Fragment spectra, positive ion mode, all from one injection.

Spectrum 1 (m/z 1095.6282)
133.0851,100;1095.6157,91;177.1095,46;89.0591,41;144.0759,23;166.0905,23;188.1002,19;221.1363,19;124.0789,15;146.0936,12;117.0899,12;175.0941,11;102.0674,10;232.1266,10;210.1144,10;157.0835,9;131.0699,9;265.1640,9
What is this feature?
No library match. No confident formula. Fragments with one fitting formula: 89.0591 C4H9O2+. Often a marker: 89.0591 (polyethylene glycol unit); isomers are possible. RT 204 s.

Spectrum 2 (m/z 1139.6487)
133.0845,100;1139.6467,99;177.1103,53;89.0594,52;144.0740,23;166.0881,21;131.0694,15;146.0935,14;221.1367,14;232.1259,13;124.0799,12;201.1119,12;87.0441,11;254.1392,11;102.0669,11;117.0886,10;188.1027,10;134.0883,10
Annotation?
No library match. No confident formula. Fragments with one fitting formula: 89.0594 C4H9O2+, 87.0441 C4H7O2+. Often a marker: 89.0594 (polyethylene glycol unit); isomers are possible. RT 204 s.

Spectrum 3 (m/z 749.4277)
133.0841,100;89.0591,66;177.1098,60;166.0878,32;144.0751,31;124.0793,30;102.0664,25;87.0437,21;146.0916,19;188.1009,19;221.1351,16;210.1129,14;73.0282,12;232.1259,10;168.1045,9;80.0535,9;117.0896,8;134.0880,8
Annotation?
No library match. No confident formula. Fragments with one fitting formula: 89.0591 C4H9O2+, 87.0437 C4H7O2+, 73.0282 C3H5O2+. Often a marker: 89.0591 (polyethylene glycol unit); isomers are possible. RT 205 s.

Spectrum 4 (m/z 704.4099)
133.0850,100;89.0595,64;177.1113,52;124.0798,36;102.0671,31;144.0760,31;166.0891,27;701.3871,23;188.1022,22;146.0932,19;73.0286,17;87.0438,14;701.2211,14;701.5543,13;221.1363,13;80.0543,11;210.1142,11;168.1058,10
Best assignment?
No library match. No confident formula. Fragments with one fitting formula: 89.0595 C4H9O2+, 87.0438 C4H7O2+, 73.0286 C3H5O2+. Often a marker: 89.0595 (polyethylene glycol unit); isomers are possible. RT 206 s.

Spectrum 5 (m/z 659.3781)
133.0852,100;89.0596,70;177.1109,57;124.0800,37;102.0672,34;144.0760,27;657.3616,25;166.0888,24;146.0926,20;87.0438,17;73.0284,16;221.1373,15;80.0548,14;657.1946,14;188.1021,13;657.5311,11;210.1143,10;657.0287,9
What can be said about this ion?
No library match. No confident formula. Fragments with one fitting formula: 146.0926 C5H12N3O2+, 89.0596 C4H9O2+, 87.0438 C4H7O2+, 73.0284 C3H5O2+. Often a marker: 89.0596 (polyethylene glycol unit); isomers are possible. RT 208 s.

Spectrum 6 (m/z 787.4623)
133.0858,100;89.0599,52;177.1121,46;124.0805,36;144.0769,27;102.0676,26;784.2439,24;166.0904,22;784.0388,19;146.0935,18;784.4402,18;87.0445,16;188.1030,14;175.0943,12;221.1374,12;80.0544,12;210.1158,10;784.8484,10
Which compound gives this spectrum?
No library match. No confident formula. Fragments with one fitting formula: 144.0769 C5H10N3O2+, 89.0599 C4H9O2+, 87.0445 C4H7O2+. Often a marker: 89.0599 (polyethylene glycol unit); isomers are possible. RT 209 s.

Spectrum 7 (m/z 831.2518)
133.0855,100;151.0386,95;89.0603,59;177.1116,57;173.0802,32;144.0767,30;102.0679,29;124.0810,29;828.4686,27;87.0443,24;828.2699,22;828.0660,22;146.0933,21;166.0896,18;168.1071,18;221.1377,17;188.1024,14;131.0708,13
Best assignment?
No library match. No confident formula. Fragments with one fitting formula: 144.0767 C5H10N3O2+, 131.0708 C6H11O3+, 89.0603 C4H9O2+, 87.0443 C4H7O2+. Often a marker: 89.0603 (polyethylene glycol unit); isomers are possible. RT 209 s.

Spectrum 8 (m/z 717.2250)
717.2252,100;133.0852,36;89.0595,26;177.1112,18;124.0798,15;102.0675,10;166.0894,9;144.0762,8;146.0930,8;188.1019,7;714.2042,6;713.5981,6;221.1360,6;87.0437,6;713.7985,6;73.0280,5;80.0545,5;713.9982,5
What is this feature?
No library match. No confident formula. Fragments with one fitting formula: 144.0762 C5H10N3O2+, 89.0595 C4H9O2+, 87.0437 C4H7O2+, 73.0280 C3H5O2+. Often a marker: 89.0595 (polyethylene glycol unit); isomers are possible. RT 210 s.

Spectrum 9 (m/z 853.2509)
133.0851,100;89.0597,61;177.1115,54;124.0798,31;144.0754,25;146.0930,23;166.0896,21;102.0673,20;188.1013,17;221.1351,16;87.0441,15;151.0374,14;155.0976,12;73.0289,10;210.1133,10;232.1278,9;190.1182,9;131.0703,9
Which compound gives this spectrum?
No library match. No confident formula. Fragments with one fitting formula: 89.0597 C4H9O2+, 87.0441 C4H7O2+, 73.0289 C3H5O2+. Often a marker: 89.0597 (polyethylene glycol unit); isomers are possible. RT 211 s.

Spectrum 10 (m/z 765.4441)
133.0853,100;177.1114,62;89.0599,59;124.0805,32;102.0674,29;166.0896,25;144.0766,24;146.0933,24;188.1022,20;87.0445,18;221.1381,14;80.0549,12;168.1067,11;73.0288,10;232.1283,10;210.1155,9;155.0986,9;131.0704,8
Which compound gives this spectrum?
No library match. No confident formula. Fragments with one fitting formula: 144.0766 C5H10N3O2+, 89.0599 C4H9O2+, 87.0445 C4H7O2+, 73.0288 C3H5O2+. Often a marker: 89.0599 (polyethylene glycol unit); isomers are possible. RT 212 s.

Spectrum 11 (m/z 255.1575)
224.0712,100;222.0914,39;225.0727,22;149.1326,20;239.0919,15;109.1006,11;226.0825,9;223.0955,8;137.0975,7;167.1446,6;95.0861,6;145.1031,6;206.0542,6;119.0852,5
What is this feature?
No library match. No confident formula. Mass differences fit C6H10O4 to 109.1006. Fragments with one fitting formula: 149.1326 C11H17+, 119.0852 C9H11+, 109.1006 C8H13+. RT 212 s.

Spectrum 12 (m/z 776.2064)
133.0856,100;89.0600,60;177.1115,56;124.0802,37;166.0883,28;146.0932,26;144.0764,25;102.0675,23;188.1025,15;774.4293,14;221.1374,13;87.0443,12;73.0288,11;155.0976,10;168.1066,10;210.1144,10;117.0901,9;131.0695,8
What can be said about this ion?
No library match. No confident formula. Fragments with one fitting formula: 144.0764 C5H10N3O2+, 89.0600 C4H9O2+, 87.0443 C4H7O2+, 73.0288 C3H5O2+. Often a marker: 89.0600 (polyethylene glycol unit); isomers are possible. RT 212 s.

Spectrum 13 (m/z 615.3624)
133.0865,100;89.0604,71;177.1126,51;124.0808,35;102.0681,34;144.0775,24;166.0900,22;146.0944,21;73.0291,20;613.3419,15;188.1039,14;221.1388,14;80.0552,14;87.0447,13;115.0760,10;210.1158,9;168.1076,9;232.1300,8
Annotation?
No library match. No confident formula. Fragments with one fitting formula: 133.0865 C6H13O3+, 115.0760 C6H11O2+, 89.0604 C4H9O2+, 87.0447 C4H7O2+, 73.0291 C3H5O2+. Often a marker: 133.0865 (polyethylene glycol unit), 89.0604 (polyethylene glycol unit); isomers are possible. RT 214 s.

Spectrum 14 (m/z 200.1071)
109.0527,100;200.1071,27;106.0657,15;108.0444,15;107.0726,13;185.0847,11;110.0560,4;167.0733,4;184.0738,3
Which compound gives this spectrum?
Tentatively 3-(4-methylanilino)phenol, Cc1ccc(Nc2cccc(O)c2)cc1 or a related isomer (C13H13NO, [M+H]+). RT 215 s.
Peaks: 106.0657: C7H8N+ (loss of C6H6O); 107.0726: C7H9N+•; 108.0444: C6H6NO+ (loss of C7H8); 109.0527: C6H7NO+•; 185.0847: C12H11NO+•; 200.1071: C13H14NO+ precursor

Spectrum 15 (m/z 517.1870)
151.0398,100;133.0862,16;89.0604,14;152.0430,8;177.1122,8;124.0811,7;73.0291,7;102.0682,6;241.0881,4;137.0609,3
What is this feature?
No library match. No confident formula. Fragments with one fitting formula: 89.0604 C4H9O2+, 73.0291 C3H5O2+. RT 215 s.

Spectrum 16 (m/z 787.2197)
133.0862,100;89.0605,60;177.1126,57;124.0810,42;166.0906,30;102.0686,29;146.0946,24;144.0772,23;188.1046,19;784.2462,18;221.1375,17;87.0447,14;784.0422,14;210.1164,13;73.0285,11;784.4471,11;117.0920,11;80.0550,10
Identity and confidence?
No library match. No confident formula. Fragments with one fitting formula: 117.0920 C6H13O2+, 89.0605 C4H9O2+, 87.0447 C4H7O2+, 73.0285 C3H5O2+. Often a marker: 89.0605 (polyethylene glycol unit); isomers are possible. RT 216 s.

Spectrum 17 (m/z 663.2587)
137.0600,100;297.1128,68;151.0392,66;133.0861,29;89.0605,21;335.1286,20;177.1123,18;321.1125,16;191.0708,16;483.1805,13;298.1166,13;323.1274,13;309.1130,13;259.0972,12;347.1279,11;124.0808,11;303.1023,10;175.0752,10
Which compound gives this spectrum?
Tentative composition C40H39O9+. This ion alone may not settle the call. RT 218 s.
Peaks: 137.0600: C8H9O2+; 151.0392: C8H7O3+; 175.0752: C11H11O2+; 191.0708: C11H11O3+; 259.0972: C15H15O4+; 297.1128: C18H17O4+; 303.1023: C20H15O3+; 309.1130: C19H17O4+; 321.1125: C20H17O4+; 323.1274: C20H19O4+; 335.1286: C21H19O4+; 347.1279: C22H19O4+; 483.1805: C30H27O6+ (loss of C10H12O3)

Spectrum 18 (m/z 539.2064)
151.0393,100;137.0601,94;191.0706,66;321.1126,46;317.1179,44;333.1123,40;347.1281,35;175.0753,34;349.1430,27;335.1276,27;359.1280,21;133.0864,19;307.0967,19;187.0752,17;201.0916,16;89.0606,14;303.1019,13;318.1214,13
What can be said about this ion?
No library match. Ranked ion formulas (unconfirmed): C33H31O7+ 0.82. The first would be C33H30O7 as [M+H]+. Assuming C33H31O7+: peaks explained: 359.1280 C23H19O4+, 349.1430 C22H21O4+, 347.1281 C22H19O4+, 335.1276 C21H19O4+, 333.1123 C21H17O4+, 321.1126 C20H17O4+, 317.1179 C21H17O3+, 307.0967 C19H15O4+, 303.1019 C20H15O3+, 201.0916 C13H13O2+, 191.0706 C11H11O3+, 187.0752 C12H11O2+, 175.0753 C11H11O2+, 151.0393 C8H7O3+, 137.0601 C8H9O2+. RT 218 s.

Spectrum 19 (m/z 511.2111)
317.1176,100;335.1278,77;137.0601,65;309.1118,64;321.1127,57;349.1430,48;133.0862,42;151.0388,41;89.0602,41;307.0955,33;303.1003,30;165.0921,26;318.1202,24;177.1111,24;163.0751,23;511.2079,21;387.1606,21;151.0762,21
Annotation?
Reads as calcium adduct ion (CaC18H39N4O8S+). RT 219 s.

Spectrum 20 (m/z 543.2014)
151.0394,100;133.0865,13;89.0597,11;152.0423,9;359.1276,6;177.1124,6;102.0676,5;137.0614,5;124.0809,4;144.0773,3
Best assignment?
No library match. No confident formula. Fragments with one fitting formula: 133.0865 C6H13O3+, 89.0597 C4H9O2+. RT 222 s.

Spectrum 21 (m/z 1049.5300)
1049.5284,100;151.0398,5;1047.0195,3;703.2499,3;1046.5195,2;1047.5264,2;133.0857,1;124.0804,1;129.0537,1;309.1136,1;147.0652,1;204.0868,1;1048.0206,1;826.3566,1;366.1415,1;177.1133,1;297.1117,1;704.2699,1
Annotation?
C52H82NaO20+; most likely C52H82O20 as [M+Na]+. No structure assigned. This ion alone may not settle the call. RT 225 s.
Peaks: 133.0857: C6H13O3+; 147.0652: C6H11O4+; 151.0398: C8H7O3+; 177.1133: C8H17O4+; 309.1136: C19H17O4+; 366.1415: C29H18+•; 826.3566: C38H59NaO18+•

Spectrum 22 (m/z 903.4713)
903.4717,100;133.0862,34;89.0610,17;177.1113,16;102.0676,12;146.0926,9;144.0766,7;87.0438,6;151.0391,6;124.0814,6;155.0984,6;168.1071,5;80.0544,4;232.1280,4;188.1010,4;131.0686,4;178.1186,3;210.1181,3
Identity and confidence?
Tentative composition C48H71O16+. The call may need more than this one scan. RT 228 s.

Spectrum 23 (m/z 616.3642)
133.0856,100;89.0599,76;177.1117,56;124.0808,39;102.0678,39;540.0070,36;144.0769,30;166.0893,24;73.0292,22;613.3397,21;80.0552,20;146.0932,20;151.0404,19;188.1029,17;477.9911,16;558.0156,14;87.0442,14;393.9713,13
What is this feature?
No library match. No confident formula. Fragments with one fitting formula: 144.0769 C5H10N3O2+, 89.0599 C4H9O2+, 87.0442 C4H7O2+, 73.0292 C3H5O2+. Often a marker: 89.0599 (polyethylene glycol unit); isomers are possible. RT 228 s.

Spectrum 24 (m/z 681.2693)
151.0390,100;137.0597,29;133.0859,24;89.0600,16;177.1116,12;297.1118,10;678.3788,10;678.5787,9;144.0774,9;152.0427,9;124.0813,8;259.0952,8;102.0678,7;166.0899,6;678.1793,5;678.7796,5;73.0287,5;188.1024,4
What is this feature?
Tentatively Ramonanin B, (rel)-, C=C1C(c2ccc(O)c(OC)c2)OC(c2ccc(O)c(OC)c2)C12CCC1=C(C2)C(c2ccc(O)c(OC)c2)OC1c1ccc(O)c(OC)c1 (C40H40O10, [M+H]+). RT 229 s.
Peaks: 73.0287: C3H5O2+; 137.0597: C8H9O2+; 151.0390: C8H7O3+; 297.1118: C18H17O4+
Structure candidates for C40H40O10 [M+H]+, most likely first: Ramonanin B, (rel)-, C=C1C(c2ccc(O)c(OC)c2)OC(c2ccc(O)c(OC)c2)C12CCC1=C(C2)C(c2ccc(O)c(OC)c2)OC1c1ccc(O)c(OC)c1 0.56; none of these 0.44

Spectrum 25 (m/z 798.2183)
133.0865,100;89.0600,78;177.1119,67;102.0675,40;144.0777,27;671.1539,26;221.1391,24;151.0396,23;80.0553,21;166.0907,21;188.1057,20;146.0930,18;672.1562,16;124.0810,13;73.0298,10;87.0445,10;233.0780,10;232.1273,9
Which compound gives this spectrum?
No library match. No confident formula. Fragments with one fitting formula: 133.0865 C6H13O3+, 89.0600 C4H9O2+, 87.0445 C4H7O2+. Often a marker: 133.0865 (polyethylene glycol unit), 89.0600 (polyethylene glycol unit); isomers are possible. RT 234 s.
